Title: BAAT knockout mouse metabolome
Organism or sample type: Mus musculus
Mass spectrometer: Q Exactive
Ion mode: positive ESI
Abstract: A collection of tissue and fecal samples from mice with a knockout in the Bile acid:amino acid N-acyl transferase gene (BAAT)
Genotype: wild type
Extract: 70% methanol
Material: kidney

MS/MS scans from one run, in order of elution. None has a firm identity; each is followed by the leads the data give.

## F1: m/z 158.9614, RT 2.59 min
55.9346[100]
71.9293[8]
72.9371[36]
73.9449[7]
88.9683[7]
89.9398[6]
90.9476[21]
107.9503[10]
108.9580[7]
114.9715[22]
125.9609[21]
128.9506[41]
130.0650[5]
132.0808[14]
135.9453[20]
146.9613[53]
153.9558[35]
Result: Reads as inorganic or metal-containing ion.

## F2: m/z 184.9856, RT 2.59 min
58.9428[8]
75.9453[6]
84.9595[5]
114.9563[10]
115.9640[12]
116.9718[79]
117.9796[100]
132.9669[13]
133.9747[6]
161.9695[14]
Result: Reads as inorganic or metal-containing ion.

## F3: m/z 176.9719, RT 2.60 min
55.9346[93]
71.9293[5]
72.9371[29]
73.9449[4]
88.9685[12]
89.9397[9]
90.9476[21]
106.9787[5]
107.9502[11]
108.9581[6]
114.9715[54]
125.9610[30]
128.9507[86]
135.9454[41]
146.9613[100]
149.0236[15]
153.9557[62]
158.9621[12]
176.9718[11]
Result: Reads as inorganic or metal-containing ion.

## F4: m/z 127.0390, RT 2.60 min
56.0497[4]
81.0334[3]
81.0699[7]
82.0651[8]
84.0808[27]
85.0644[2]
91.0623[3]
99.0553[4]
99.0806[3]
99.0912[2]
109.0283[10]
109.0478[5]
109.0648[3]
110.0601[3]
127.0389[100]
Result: Mass differences fit H2O to 109.0283, CH2O2 to 81.0334. Small ions: 109.0283 C6H5O2+, 81.0334 C5H5O+.

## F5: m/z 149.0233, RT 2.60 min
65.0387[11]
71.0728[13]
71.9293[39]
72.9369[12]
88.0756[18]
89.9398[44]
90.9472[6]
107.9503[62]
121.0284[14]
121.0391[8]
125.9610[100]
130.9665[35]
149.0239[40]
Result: Reads as inorganic or metal-containing ion.

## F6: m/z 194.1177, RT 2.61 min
58.0654[18] = C3H8N+
61.0631[5]
107.0490[12] = C7H7O+ loss of C4H9NO
120.0807[25] = C8H10N+ loss of C3H6O2
135.0441[90] = C8H7O2+ loss of C3H9N
144.9413[6]
149.0595[12] = C9H9O2+ loss of C2H7N
149.0706[6]
176.0690[6]
194.1173[100] = precursor
Result: Tentatively (4-carboxyphenyl)methyl-trimethylazanium, C[N+](C)(C)Cc1ccc(C(=O)O)cc1 (C11H16NO2, [M]+).
Possible structures for C11H16NO2 [M]+ (probability): (4-carboxyphenyl)methyl-trimethylazanium, C[N+](C)(C)Cc1ccc(C(=O)O)cc1, p=0.54; (3-carboxyphenyl)methyl-trimethylazanium, C[N+](C)(C)Cc1cccc(C(=O)O)c1, p=0.06; none of these, p=0.40

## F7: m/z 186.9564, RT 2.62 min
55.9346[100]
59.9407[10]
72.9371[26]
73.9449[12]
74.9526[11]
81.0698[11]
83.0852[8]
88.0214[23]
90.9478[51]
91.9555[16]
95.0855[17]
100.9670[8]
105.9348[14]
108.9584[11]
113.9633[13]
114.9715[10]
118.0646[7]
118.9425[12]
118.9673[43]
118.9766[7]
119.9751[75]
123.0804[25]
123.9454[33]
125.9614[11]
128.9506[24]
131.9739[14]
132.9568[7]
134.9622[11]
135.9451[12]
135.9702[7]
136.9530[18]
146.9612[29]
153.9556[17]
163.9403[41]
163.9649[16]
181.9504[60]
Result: Reads as inorganic or metal-containing ion.

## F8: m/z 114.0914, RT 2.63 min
55.9346[2]
58.0656[1] = C3H8N+ loss of C3H4O
68.0495[8] = C4H6N+ loss of C2H6O
69.0699[9] = C5H9+ loss of CH3NO
72.9371[12]
79.0541[7] = C6H7+ loss of H2O + NH3
86.0598[7] = C4H8NO+ loss of C2H4
90.9475[6]
96.0444[3]
96.0807[5] = C6H10N+ loss of H2O
97.0648[2] = C6H9O+ loss of NH3
108.9583[2]
114.0912[100] = precursor
Result: C6H12NO+; most likely C6H11NO as [M+H]+. No structure assigned.
Possible structures for C6H11NO [M+H]+ (probability): Caprolactam, OC1=NCCCCC1, p=0.43; cyclopentanecarboxamide, NC(=O)C1CCCC1, p=0.03; 2-hydroxyhexanenitrile, CCCCC(O)C#N, p=0.03; none of these, p=0.51

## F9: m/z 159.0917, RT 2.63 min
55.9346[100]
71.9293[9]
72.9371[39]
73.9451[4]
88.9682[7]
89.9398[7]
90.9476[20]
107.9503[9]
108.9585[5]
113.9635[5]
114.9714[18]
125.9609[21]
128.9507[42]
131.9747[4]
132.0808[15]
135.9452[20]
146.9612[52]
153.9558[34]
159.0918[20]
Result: Reads as inorganic or metal-containing ion.

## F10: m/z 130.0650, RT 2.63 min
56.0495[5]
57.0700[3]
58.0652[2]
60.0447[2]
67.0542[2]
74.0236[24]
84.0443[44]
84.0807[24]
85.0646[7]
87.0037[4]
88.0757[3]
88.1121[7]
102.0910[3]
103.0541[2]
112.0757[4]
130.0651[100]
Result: Tentative composition C9H8N+. The call may need more than this one scan.

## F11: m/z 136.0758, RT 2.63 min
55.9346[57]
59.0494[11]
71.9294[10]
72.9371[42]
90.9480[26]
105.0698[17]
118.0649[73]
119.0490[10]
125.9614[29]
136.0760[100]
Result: Ion formula C8H10NO+; adduct and structure open.

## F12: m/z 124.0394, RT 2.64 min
55.0653[2]
64.8860[3]
70.0009[3]
96.0443[36] = C5H6NO+ loss of CO
112.0393[16]
114.8390[3]
124.0393[100] = precursor
Result: C6H6NO2+; most likely C6H5NO2 as [M+H]+. No structure assigned. This scan alone may not settle the call.
Possible structures for C6H5NO2 [M+H]+ (probability): Isonicotinic acid, O=C(O)c1ccncc1, p=0.09; Picolinic acid, O=C(O)c1ccccn1, p=0.03; none of these, p=0.88

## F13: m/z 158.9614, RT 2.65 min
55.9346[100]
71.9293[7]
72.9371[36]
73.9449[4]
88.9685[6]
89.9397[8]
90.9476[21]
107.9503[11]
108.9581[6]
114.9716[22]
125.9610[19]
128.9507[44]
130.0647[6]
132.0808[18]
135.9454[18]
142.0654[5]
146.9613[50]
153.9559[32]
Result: Reads as inorganic or metal-containing ion.

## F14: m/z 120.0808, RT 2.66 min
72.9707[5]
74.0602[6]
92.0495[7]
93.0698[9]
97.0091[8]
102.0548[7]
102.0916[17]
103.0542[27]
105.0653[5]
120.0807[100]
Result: Ion formula C8H10N+; adduct and structure open. This scan alone may not settle the call.

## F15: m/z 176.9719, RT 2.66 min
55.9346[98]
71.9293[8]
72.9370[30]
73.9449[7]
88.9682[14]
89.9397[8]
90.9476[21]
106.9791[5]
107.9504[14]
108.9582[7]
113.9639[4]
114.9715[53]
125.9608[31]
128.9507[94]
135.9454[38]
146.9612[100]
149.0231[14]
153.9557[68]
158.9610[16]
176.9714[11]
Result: Reads as inorganic or metal-containing ion.

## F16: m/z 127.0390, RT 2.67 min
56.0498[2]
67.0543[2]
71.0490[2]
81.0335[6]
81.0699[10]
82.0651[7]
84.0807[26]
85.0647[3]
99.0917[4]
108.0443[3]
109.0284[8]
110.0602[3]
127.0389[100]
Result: Mass differences fit H2O to 109.0284, CH2O2 to 81.0335. Small ions: 109.0284 C6H5O2+, 81.0335 C5H5O+, 71.0490 C4H7O+, 67.0543 C5H7+.
